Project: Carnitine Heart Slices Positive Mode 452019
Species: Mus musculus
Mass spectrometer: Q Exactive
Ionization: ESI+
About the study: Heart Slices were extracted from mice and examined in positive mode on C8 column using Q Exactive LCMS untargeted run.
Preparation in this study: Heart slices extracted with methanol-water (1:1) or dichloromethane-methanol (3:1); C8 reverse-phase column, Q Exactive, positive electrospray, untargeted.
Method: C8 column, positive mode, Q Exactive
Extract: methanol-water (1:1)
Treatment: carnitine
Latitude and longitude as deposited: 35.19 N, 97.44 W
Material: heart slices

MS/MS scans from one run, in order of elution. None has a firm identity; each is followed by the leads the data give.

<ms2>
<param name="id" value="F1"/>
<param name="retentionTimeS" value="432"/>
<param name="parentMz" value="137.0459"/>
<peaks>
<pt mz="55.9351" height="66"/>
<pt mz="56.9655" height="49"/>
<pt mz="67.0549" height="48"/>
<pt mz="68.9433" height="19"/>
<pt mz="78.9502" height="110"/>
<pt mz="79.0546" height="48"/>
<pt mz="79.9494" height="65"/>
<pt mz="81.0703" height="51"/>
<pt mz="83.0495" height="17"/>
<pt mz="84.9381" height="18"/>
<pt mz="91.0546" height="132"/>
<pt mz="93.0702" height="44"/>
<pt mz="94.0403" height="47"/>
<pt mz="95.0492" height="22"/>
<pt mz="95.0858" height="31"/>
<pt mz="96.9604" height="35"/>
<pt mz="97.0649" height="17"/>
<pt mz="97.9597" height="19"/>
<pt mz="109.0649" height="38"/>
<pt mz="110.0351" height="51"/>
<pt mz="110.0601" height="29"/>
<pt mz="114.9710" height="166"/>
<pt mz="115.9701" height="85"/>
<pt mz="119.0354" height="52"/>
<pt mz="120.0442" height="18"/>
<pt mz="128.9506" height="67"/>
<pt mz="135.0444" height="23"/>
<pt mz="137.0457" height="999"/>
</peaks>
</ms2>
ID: Ion formula probably C5H5N4O+.

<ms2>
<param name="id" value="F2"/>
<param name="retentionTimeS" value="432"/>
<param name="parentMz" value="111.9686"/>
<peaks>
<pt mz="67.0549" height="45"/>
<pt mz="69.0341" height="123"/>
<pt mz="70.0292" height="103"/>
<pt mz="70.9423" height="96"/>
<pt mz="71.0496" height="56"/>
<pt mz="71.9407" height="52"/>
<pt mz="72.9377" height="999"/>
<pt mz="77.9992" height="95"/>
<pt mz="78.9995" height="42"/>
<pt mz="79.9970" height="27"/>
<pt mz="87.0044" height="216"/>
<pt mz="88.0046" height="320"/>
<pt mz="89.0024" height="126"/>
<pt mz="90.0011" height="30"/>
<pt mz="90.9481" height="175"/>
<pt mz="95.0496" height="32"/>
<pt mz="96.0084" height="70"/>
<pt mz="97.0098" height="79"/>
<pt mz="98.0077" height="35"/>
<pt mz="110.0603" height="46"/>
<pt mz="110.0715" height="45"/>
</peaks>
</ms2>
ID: Formula: undetermined. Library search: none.

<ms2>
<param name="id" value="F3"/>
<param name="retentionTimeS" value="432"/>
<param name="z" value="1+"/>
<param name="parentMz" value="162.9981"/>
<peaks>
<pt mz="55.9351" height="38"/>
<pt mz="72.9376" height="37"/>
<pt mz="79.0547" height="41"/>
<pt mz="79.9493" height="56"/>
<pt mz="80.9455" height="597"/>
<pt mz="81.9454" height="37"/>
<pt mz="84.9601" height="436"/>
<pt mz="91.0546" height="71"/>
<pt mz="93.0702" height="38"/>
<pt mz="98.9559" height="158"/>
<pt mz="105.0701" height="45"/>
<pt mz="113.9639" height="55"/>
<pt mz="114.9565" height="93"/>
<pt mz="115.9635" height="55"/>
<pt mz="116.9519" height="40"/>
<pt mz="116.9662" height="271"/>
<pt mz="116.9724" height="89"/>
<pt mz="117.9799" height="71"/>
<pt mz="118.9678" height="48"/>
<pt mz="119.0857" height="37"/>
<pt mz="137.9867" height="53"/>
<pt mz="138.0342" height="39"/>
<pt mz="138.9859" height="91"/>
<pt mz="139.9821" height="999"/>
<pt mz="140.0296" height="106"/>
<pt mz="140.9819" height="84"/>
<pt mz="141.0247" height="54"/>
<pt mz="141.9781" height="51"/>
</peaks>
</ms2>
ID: Likely inorganic or metal-containing ion.

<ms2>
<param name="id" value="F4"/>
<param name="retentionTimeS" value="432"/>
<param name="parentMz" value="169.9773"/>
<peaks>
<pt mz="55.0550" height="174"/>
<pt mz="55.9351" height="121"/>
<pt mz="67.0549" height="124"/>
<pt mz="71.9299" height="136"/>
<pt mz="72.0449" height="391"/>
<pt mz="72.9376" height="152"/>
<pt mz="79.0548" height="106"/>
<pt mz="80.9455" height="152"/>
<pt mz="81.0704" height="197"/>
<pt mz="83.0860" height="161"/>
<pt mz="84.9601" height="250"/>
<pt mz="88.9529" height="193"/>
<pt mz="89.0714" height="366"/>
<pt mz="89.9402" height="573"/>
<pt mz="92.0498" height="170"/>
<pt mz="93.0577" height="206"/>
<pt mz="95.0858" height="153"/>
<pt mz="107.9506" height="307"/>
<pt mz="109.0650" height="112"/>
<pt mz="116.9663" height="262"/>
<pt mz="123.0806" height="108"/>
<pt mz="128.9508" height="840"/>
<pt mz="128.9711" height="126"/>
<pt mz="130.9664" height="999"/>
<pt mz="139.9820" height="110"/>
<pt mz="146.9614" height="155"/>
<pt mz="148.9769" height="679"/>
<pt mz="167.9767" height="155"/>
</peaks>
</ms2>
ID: Likely inorganic or metal-containing ion.

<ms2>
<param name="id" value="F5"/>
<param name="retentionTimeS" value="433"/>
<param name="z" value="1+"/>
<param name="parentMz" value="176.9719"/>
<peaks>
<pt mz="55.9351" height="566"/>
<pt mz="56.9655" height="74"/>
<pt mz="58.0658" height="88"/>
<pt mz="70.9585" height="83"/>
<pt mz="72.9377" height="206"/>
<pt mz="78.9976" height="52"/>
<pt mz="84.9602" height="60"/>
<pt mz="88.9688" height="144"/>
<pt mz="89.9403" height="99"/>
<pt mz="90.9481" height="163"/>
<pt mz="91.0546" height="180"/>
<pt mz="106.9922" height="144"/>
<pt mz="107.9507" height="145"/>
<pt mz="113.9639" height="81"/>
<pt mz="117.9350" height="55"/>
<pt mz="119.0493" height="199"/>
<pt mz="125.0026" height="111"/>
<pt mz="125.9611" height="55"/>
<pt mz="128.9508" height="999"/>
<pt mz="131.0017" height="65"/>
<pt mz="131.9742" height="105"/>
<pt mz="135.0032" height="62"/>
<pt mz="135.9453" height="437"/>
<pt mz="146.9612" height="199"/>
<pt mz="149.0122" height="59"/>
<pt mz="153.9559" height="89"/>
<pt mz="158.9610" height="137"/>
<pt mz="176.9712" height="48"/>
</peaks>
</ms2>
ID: Likely inorganic or metal-containing ion.

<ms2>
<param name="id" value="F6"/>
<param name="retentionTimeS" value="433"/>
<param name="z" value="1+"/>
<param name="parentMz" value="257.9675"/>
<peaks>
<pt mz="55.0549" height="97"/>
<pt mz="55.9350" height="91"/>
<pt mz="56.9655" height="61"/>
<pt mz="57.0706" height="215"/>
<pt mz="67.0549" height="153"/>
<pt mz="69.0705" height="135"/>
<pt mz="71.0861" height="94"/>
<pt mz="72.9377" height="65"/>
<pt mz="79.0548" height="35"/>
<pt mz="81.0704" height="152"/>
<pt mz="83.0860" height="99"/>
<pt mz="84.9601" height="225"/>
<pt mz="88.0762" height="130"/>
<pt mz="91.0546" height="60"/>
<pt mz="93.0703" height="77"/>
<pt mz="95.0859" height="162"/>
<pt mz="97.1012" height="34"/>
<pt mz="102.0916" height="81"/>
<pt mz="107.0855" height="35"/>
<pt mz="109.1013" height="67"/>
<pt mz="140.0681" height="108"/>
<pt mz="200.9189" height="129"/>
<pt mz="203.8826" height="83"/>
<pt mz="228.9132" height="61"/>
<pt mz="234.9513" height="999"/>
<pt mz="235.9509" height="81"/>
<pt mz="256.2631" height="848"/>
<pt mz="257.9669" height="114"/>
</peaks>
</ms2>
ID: By mass alone: 57.0706 C4H9+, 55.0549 C4H7+. Formula: undetermined. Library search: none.

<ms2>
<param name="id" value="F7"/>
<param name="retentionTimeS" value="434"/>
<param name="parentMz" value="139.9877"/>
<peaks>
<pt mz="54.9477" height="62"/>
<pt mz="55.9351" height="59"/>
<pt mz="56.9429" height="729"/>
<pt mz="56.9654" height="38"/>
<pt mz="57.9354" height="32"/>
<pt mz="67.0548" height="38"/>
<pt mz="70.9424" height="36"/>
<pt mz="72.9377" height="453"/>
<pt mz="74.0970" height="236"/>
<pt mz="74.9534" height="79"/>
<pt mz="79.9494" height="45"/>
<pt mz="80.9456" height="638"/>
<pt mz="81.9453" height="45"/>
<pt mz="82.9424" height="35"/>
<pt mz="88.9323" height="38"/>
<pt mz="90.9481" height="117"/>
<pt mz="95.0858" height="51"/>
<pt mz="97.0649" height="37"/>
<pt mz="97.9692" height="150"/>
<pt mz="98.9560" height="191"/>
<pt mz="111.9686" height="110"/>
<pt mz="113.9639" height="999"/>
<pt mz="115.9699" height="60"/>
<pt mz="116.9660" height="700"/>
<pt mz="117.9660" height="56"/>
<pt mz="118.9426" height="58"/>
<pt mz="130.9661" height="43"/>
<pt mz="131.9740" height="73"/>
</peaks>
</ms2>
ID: Likely inorganic or metal-containing ion.

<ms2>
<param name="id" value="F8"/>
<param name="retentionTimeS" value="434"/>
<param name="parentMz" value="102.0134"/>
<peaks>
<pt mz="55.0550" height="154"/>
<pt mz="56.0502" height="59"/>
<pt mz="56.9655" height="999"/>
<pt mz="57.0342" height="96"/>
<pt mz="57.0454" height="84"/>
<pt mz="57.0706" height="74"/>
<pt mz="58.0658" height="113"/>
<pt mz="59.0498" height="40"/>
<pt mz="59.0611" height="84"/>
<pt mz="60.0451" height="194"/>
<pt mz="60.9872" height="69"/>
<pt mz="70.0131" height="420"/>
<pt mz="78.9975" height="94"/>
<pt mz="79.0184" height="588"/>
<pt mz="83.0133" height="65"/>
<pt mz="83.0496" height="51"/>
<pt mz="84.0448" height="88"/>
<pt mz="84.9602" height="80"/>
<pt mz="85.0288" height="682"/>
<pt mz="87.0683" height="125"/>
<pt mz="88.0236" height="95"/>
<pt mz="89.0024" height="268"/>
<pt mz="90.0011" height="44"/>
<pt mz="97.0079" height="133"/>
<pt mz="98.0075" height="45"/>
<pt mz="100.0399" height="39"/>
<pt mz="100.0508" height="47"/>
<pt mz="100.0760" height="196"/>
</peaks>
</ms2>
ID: By mass alone: 57.0342 C3H5O+. Formula: undetermined. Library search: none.

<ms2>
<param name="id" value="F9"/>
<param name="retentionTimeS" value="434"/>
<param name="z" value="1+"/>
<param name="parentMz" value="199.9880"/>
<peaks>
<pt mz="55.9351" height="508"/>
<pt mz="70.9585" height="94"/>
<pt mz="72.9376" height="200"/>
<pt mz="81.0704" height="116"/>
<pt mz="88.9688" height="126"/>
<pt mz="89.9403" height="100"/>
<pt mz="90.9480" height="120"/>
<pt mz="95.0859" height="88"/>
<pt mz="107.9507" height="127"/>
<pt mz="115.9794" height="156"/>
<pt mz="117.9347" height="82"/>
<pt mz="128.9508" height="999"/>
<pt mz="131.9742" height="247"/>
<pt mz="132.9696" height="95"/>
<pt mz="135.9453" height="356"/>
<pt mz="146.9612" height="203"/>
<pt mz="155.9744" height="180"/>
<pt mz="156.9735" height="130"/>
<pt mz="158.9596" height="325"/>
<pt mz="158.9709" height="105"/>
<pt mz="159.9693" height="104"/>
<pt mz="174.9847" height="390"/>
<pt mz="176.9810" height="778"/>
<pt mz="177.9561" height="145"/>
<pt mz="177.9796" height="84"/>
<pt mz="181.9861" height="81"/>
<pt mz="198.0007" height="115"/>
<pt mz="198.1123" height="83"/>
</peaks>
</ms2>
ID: Likely inorganic or metal-containing ion.

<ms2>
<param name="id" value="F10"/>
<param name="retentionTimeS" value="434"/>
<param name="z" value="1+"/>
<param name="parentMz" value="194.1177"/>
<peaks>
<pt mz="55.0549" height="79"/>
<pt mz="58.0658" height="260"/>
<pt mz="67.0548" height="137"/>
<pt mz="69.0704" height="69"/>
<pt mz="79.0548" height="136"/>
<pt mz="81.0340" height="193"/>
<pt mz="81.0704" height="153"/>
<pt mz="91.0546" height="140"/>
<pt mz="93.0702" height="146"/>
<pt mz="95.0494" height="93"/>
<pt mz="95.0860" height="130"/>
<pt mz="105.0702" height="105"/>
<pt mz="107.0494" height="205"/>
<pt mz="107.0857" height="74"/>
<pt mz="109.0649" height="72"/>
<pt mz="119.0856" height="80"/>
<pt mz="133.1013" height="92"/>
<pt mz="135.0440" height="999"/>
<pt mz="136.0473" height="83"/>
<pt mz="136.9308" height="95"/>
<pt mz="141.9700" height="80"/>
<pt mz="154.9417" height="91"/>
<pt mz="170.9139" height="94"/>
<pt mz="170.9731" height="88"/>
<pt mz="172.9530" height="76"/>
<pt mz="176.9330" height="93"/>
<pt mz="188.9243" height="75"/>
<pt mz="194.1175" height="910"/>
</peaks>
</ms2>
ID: Ion formula probably C11H16NO2+.
Peak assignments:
- m/z 55.0549 C4H7+
- m/z 58.0658 C3H8N+
- m/z 67.0548 C5H7+
- m/z 69.0704 C5H9+
- m/z 79.0548 C6H7+
- m/z 81.0340 C5H5O+
- m/z 81.0704 C6H9+
- m/z 91.0546 C7H7+
- m/z 93.0702 C7H9+
- m/z 95.0494 C6H7O+ (loss of C5H9NO)
- m/z 95.0860 C7H11+ (loss of C4H5NO2)
- m/z 105.0702 C8H9+ (loss of C3H7NO2)
- m/z 107.0494 C7H7O+ (loss of C4H9NO)
- m/z 107.0857 C8H11+ (loss of C3H5NO2)
- m/z 109.0649 C7H9O+ (loss of C4H7NO)
- m/z 119.0856 C9H11+ (loss of C2H5NO2)
- m/z 133.1013 C10H13+ (loss of CH3NO2)
- m/z 135.0440 C8H7O2+ (loss of C3H9N)
- m/z 194.1175 C11H16NO2+ (precursor)
Chance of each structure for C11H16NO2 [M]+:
- (4-carboxyphenyl)methyl-trimethylazanium, C[N+](C)(C)Cc1ccc(C(=O)O)cc1 (0.45)
- none of these (0.55)

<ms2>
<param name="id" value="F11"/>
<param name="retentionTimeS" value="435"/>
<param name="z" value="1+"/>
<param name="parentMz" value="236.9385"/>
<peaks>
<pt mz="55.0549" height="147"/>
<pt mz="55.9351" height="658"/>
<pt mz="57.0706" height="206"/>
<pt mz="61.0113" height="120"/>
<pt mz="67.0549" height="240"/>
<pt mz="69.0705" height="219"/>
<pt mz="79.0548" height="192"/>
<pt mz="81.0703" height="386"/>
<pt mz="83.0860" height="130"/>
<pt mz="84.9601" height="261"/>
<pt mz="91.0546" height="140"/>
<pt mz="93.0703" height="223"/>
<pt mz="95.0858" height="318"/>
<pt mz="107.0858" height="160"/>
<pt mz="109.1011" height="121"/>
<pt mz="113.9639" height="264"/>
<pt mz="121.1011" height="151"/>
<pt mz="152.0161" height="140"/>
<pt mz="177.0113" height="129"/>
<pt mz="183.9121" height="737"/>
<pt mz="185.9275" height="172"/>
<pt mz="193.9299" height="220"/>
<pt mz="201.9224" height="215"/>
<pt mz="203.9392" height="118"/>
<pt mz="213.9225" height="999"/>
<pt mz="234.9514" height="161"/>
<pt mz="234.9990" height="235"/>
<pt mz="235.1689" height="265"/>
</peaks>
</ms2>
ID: Likely inorganic or metal-containing ion. A better scan would help confirm this.

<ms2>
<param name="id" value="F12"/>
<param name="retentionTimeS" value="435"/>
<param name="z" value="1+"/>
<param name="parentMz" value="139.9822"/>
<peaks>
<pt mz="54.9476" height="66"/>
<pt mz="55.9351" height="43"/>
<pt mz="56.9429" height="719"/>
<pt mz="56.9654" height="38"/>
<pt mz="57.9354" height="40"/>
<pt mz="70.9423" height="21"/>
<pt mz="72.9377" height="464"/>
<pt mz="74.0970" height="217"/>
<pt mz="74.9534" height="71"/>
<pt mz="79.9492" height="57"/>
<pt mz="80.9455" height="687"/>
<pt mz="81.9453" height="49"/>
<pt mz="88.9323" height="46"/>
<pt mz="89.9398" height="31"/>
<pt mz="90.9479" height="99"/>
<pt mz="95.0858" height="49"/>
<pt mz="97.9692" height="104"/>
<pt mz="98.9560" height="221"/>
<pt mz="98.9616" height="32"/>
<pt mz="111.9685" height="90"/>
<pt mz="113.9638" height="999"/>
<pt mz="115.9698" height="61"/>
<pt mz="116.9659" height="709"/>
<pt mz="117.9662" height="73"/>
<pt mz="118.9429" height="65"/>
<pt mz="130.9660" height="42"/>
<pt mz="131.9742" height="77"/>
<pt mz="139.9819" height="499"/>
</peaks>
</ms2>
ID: Likely inorganic or metal-containing ion.

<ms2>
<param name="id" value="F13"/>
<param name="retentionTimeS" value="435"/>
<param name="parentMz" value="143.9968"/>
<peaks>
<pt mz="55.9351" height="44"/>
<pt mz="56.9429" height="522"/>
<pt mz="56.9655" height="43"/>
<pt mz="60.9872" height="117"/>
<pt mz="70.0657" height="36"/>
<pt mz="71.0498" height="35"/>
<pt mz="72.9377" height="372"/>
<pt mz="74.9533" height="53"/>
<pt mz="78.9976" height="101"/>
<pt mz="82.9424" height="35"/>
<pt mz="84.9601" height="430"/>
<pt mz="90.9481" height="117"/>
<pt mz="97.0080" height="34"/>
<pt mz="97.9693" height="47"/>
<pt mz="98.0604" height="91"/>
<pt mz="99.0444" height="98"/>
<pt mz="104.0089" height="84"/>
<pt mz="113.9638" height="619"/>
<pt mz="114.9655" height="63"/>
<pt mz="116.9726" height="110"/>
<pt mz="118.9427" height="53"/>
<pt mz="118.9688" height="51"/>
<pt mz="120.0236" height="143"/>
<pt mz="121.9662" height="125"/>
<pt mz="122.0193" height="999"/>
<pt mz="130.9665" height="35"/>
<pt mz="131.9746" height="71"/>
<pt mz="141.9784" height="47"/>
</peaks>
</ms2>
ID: Likely inorganic or metal-containing ion. A better scan would help confirm this.

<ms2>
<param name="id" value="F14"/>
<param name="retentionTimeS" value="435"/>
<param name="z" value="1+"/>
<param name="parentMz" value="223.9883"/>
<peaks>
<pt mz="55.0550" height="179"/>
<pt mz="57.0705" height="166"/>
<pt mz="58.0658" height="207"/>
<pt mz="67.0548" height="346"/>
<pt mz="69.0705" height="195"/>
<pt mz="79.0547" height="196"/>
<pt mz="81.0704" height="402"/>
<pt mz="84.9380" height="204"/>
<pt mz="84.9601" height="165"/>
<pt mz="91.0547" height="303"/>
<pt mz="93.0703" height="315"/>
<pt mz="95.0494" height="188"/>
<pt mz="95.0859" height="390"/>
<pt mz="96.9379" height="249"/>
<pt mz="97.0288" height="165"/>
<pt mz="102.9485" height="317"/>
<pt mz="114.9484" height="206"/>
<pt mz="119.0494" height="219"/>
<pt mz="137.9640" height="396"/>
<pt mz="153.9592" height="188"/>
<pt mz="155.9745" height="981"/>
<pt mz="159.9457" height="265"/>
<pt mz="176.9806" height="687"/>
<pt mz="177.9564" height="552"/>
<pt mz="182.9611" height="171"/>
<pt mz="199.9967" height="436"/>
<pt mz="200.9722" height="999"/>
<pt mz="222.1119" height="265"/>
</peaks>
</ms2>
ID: Likely inorganic or metal-containing ion. A better scan would help confirm this.

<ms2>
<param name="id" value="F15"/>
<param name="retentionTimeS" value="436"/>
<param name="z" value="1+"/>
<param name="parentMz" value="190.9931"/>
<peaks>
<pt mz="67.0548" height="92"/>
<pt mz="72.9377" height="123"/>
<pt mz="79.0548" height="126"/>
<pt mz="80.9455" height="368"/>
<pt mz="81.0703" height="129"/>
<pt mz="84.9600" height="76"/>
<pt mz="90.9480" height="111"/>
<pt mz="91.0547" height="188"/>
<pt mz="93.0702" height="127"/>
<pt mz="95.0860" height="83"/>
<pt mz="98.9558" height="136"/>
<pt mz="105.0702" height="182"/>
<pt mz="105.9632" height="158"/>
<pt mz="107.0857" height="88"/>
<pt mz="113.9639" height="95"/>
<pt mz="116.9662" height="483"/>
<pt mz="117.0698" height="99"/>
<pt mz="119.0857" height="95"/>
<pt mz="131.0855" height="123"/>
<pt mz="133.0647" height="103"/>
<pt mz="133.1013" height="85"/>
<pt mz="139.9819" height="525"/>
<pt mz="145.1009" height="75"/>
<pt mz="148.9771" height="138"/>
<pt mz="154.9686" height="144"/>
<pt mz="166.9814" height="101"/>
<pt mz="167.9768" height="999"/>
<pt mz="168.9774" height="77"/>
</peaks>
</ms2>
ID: Likely inorganic or metal-containing ion. A better scan would help confirm this.
